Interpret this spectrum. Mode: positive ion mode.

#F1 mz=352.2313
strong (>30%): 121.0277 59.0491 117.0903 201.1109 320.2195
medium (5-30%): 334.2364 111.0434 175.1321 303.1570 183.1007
Fragments with one fitting formula: 117.0903 C6H13O2+, 111.0434 C6H7O2+, 59.0491 C3H7O+. Retention time: 454 s.

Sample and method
Listed for the study as a whole: environmental samples, Synechococcus
Instrument: Q Exactive Plus
Preparation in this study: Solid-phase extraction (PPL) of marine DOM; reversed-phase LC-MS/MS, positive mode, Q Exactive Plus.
Method: positive mode MS2, Q Exactive Plus
Material: algal extract
Data set: DOM Inter-Laboratory-LCMS-2021-Lab030
